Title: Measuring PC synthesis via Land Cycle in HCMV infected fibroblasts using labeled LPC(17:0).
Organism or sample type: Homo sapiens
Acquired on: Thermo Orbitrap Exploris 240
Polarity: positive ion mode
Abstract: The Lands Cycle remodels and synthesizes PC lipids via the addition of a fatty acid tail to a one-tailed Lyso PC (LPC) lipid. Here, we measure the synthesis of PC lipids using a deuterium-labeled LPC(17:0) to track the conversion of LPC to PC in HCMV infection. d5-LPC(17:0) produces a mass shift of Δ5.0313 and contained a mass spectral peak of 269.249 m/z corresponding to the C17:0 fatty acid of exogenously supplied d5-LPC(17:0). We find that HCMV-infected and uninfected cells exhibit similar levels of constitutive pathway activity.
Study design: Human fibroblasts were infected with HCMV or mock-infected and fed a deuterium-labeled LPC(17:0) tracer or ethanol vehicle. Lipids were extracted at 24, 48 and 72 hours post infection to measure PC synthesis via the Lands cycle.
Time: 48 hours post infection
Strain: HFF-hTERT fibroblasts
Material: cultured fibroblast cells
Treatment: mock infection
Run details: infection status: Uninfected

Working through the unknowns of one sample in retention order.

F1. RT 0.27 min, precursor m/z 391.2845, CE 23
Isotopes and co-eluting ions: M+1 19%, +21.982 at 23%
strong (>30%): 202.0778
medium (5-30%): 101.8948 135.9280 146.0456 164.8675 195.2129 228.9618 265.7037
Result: Candidate ion formulas, none certain: C24H39O4+ 0.08. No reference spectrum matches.

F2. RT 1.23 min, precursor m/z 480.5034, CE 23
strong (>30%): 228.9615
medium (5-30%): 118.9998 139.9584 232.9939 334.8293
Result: Likely inorganic or metal-containing ion. (p = 0.65)

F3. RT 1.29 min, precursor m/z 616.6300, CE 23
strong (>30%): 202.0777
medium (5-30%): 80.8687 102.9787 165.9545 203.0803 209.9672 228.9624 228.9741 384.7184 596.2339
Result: Likely inorganic or metal-containing ion. (p = 0.65)
